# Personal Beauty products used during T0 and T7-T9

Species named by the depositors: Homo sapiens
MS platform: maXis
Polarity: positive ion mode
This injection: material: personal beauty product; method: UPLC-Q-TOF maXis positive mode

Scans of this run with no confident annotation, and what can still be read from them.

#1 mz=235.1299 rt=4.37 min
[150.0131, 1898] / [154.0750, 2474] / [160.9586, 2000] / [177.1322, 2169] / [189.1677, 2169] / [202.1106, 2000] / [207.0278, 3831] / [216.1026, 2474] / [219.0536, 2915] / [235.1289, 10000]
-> Ion formula C12H20NaO3+; adduct and structure open. This ion alone may not settle the call. Much of the strong signal is not assigned to this ion.

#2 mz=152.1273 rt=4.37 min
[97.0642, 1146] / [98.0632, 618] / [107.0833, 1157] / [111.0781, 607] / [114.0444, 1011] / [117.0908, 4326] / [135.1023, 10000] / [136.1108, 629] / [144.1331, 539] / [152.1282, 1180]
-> C6H18NO3+; most likely C6H14O3 as [M+NH4]+. No structure assigned. Confidence 0.78.
Ranked candidates for C6H14O3 [M+NH4]+: 0.17 1,1'-oxydi-2-propanol, CC(O)COCC(C)O | 0.12 poly(propylene glycol) macromolecule, CC(O)COC(C)CO | 0.07 3-(3-hydroxypropoxy)propan-1-ol, OCCCOCCCO | 0.64 other
Fragment ions: 152.1282 precursor | 135.1023 C6H15O3+ (loss of NH3) | 117.0908 C6H13O2+ (loss of H2O + NH3)

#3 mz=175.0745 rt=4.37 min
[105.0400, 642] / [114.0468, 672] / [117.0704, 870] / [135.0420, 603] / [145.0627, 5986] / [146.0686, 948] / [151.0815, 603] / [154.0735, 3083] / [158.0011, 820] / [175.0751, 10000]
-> Ion formula probably C11H11O2+. A better scan would help confirm this.

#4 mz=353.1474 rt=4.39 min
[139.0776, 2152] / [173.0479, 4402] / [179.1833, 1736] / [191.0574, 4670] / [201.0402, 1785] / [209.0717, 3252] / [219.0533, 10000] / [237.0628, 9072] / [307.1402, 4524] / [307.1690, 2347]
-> Ion formula probably C20H21N2O4+. A better scan would help confirm this.

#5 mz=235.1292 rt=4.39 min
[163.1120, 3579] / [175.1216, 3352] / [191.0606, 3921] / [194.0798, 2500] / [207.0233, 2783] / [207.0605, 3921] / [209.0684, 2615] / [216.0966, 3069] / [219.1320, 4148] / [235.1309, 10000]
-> Ion formula C12H20NaO3+; adduct and structure open. This ion alone may not settle the call. Much of the strong signal is not assigned to this ion.

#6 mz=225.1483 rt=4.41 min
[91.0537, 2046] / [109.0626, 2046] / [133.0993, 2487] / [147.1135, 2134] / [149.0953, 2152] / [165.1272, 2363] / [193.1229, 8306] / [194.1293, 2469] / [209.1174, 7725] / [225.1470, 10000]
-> C13H21O3+; most likely C13H20O3 as [M+H]+. No structure assigned. Confidence 0.84.
Ranked candidates for C13H20O3 [M+H]+: 0.29 Methyl jasmonate, CCC=CCC1C(=O)CCC1CC(=O)OC | 0.71 other
Fragment ions: 225.1470 precursor | 209.1174 C12H17O3+ (loss of CH4) | 193.1229 C12H17O2+ (loss of CH4O) | 165.1272 C11H17O+ (loss of C2H4O2) | 149.0953 C10H13O+ (loss of C3H8O2) | 91.0537 C7H7+

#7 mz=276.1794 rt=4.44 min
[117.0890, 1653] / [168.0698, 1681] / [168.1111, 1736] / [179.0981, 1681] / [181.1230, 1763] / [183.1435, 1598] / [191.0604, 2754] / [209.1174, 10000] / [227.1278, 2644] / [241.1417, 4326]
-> Losses from the precursor: H2O + NH3 to 241.1417. Formula candidates: C13H26NO5+ (33% of fragment height). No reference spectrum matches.

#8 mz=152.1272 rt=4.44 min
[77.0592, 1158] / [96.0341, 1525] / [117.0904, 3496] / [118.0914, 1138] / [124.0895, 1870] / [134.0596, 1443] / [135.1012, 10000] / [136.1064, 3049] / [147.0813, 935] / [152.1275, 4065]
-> C6H18NO3+; most likely C6H14O3 as [M+NH4]+. No structure assigned. A better scan would help confirm this. Confidence 0.73.
Ranked candidates for C6H14O3 [M+NH4]+: 0.12 1,1'-oxydi-2-propanol, CC(O)COCC(C)O | 0.09 poly(propylene glycol) macromolecule, CC(O)COC(C)CO | 0.05 3-(3-hydroxypropoxy)propan-1-ol, OCCCOCCCO | 0.74 other
Fragment ions: 152.1275 precursor | 135.1012 C6H15O3+ (loss of NH3) | 117.0904 C6H13O2+ (loss of H2O + NH3) | 77.0592 C3H9O2+ (loss of C3H9NO)

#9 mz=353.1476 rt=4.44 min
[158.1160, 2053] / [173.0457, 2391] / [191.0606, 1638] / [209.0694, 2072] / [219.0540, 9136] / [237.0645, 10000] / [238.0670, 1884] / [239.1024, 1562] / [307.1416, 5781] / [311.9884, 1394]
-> Ion formula probably C20H21N2O4+. Confidence 0.71.
Fragment ions: 307.1416 C19H19N2O2+ (loss of CH2O2) | 239.1024 C11H15N2O4+ | 237.0645 C14H9N2O2+ | 209.0694 C13H9N2O+ | 191.0606 C13H7N2+

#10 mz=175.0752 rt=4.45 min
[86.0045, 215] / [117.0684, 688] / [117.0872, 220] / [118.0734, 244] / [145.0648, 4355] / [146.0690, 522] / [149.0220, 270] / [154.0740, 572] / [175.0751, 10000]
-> Ion formula probably C11H11O2+. A better scan would help confirm this. Confidence 0.84.
Fragment ions: 175.0751 precursor | 145.0648 C10H9O+ (loss of CH2O) | 117.0684 C9H9+ (loss of C2H2O2)

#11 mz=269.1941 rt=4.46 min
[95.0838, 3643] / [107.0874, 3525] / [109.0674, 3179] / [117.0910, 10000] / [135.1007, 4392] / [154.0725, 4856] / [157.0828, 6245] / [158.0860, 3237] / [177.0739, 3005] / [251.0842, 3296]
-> By mass alone: 135.1007 C6H15O3+. Formula: undetermined. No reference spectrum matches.

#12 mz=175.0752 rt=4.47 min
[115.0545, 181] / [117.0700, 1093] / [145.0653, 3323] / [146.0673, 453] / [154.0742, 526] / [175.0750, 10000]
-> Ion formula probably C11H11O2+. A better scan would help confirm this. Confidence 0.83.
Fragment ions: 175.0750 precursor | 145.0653 C10H9O+ (loss of CH2O) | 117.0700 C9H9+ (loss of C2H2O2) | 115.0545 C9H7+ (loss of C2H4O2)

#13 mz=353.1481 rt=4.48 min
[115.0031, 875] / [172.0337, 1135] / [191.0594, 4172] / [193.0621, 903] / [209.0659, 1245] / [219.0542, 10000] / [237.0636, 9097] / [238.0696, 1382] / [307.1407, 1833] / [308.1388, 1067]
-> Ion formula probably C20H21N2O4+. Confidence 0.71.
Fragment ions: 237.0636 C14H9N2O2+ | 191.0594 C13H7N2+ | 115.0031 C4H3O4+

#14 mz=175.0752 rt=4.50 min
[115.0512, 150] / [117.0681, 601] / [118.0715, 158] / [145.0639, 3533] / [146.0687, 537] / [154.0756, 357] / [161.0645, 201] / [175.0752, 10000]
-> Ion formula probably C11H11O2+. A better scan would help confirm this. Confidence 0.69.
Fragment ions: 175.0752 precursor | 145.0639 C10H9O+ (loss of CH2O)

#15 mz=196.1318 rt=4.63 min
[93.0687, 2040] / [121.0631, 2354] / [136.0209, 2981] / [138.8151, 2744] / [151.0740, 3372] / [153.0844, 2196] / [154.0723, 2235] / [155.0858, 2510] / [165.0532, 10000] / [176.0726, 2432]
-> Ion formula probably C9H19NNaO2+. This ion alone may not settle the call. Much of the strong signal is not assigned to this ion.

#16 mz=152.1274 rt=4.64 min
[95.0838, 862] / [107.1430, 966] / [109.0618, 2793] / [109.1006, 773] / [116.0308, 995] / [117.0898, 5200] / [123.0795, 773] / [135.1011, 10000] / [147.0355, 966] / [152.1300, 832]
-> C6H18NO3+; most likely C6H14O3 as [M+NH4]+. No structure assigned. A better scan would help confirm this. Confidence 0.73.
Ranked candidates for C6H14O3 [M+NH4]+: 0.12 1,1'-oxydi-2-propanol, CC(O)COCC(C)O | 0.09 poly(propylene glycol) macromolecule, CC(O)COC(C)CO | 0.05 3-(3-hydroxypropoxy)propan-1-ol, OCCCOCCCO | 0.74 other
Fragment ions: 135.1011 C6H15O3+ (loss of NH3) | 117.0898 C6H13O2+ (loss of H2O + NH3)

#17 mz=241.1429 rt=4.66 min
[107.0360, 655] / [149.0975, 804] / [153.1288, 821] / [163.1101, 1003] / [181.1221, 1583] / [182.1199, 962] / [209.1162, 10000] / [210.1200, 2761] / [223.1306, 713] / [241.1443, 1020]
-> C13H21O4+; most likely C13H20O4 as [M+H]+. No structure assigned. A better scan would help confirm this. Confidence 0.92.
Fragment ions: 241.1443 precursor | 209.1162 C12H17O3+ (loss of CH4O) | 181.1221 C11H17O2+ (loss of C2H4O2)

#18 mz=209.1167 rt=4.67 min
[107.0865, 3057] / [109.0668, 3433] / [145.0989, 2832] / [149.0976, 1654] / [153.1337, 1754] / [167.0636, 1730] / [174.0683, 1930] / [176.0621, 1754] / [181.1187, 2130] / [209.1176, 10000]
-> Ion formula probably C12H17O3+. Much of the strong signal is not assigned to this ion.

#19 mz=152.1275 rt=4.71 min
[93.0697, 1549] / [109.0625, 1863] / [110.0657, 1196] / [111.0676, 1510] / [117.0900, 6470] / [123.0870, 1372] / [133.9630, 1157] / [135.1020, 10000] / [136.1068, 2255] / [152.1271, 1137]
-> C6H18NO3+; most likely C6H14O3 as [M+NH4]+. No structure assigned. A better scan would help confirm this. Confidence 0.75.
Ranked candidates for C6H14O3 [M+NH4]+: 0.12 1,1'-oxydi-2-propanol, CC(O)COCC(C)O | 0.09 poly(propylene glycol) macromolecule, CC(O)COC(C)CO | 0.05 3-(3-hydroxypropoxy)propan-1-ol, OCCCOCCCO | 0.74 other
Fragment ions: 152.1271 precursor | 135.1020 C6H15O3+ (loss of NH3) | 117.0900 C6H13O2+ (loss of H2O + NH3)

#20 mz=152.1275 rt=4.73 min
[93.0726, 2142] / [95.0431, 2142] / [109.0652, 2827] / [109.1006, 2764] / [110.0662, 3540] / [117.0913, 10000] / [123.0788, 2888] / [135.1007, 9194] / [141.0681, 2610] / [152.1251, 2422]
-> Ion formula probably C6H18NO3+. A better scan would help confirm this. Much of the strong signal is not assigned to this ion.

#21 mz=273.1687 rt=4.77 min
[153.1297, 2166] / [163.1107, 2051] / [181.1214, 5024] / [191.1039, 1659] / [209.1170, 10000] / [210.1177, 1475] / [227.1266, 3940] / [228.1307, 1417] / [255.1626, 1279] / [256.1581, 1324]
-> Ion formula probably C14H25O5+. Confidence 0.57.
Fragment ions: 227.1266 C12H19O4+ (loss of C2H6O) | 209.1170 C12H17O3+ (loss of C2H8O2) | 181.1214 C11H17O2+ (loss of C3H8O3) | 163.1107 C11H15O+

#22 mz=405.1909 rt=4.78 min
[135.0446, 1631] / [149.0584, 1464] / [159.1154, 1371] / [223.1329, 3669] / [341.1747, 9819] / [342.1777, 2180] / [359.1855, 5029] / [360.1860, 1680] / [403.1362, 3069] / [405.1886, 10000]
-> Ion formula probably C22H29O7+. Confidence 0.81.
Fragment ions: 405.1886 precursor | 359.1855 C21H27O5+ (loss of CH2O2) | 341.1747 C21H25O4+ (loss of CH2O2 + H2O) | 223.1329 C13H19O3+ | 159.1154 C12H15+ | 149.0584 C9H9O2+ | 135.0446 C8H7O2+

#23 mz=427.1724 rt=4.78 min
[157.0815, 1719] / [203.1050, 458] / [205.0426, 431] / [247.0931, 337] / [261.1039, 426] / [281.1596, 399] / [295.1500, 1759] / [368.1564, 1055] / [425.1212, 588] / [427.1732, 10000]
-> Ion formula probably C22H28NaO7+. This ion alone may not settle the call.

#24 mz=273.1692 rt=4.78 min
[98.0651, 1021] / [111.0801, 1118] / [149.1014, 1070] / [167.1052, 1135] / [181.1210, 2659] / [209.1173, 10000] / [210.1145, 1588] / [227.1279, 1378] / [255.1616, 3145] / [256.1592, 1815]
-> C14H25O5+; most likely C14H24O5 as [M+H]+. No structure assigned. Confidence 0.79.
Fragment ions: 227.1279 C12H19O4+ (loss of C2H6O) | 209.1173 C12H17O3+ (loss of C2H8O2) | 181.1210 C11H17O2+ (loss of C3H8O3) | 167.1052 C10H15O2+ | 111.0801 C7H11O+

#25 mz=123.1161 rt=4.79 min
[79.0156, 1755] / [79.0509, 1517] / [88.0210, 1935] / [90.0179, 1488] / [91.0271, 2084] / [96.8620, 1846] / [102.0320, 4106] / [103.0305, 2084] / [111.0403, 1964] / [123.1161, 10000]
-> Ion formula probably C9H15+. Possibly formed in the source. Much of the strong signal is not assigned to this ion.

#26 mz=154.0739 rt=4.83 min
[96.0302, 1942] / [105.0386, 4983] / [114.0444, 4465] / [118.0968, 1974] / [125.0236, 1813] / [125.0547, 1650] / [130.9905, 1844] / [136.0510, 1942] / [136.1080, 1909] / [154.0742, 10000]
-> Losses from the precursor: HCl to 118.0968. By mass alone: 118.0968 C4H12N3O+. Formula: undetermined. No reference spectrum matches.

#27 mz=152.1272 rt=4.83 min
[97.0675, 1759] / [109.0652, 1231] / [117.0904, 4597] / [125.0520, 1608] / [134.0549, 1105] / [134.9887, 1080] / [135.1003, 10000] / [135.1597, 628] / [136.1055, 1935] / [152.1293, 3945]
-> C6H18NO3+; most likely C6H14O3 as [M+NH4]+. No structure assigned. Confidence 0.78.
Ranked candidates for C6H14O3 [M+NH4]+: 0.17 1,1'-oxydi-2-propanol, CC(O)COCC(C)O | 0.12 poly(propylene glycol) macromolecule, CC(O)COC(C)CO | 0.07 3-(3-hydroxypropoxy)propan-1-ol, OCCCOCCCO | 0.64 other
Fragment ions: 152.1293 precursor | 135.1003 C6H15O3+ (loss of NH3) | 117.0904 C6H13O2+ (loss of H2O + NH3)

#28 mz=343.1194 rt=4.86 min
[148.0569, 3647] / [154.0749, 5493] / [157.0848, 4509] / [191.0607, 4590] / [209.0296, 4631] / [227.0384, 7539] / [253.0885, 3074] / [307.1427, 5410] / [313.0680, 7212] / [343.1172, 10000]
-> Losses from the precursor: HCl to 307.1427. Formula: undetermined. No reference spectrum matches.

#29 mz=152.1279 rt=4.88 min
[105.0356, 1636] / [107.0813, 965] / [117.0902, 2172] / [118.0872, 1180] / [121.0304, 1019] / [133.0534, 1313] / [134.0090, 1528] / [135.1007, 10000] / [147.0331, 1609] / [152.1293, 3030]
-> C6H18NO3+; most likely C6H14O3 as [M+NH4]+. No structure assigned. A better scan would help confirm this. Confidence 0.76.
Ranked candidates for C6H14O3 [M+NH4]+: 0.12 1,1'-oxydi-2-propanol, CC(O)COCC(C)O | 0.09 poly(propylene glycol) macromolecule, CC(O)COC(C)CO | 0.05 3-(3-hydroxypropoxy)propan-1-ol, OCCCOCCCO | 0.74 other
Fragment ions: 152.1293 precursor | 135.1007 C6H15O3+ (loss of NH3) | 117.0902 C6H13O2+ (loss of H2O + NH3)

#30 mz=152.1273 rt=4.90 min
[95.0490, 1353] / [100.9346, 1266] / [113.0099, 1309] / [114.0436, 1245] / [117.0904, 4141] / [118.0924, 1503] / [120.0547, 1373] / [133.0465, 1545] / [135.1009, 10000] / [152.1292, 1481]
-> C6H18NO3+; most likely C6H14O3 as [M+NH4]+. No structure assigned. A better scan would help confirm this. Confidence 0.74.
Ranked candidates for C6H14O3 [M+NH4]+: 0.12 1,1'-oxydi-2-propanol, CC(O)COCC(C)O | 0.09 poly(propylene glycol) macromolecule, CC(O)COC(C)CO | 0.05 3-(3-hydroxypropoxy)propan-1-ol, OCCCOCCCO | 0.74 other
Fragment ions: 152.1292 precursor | 135.1009 C6H15O3+ (loss of NH3) | 117.0904 C6H13O2+ (loss of H2O + NH3)
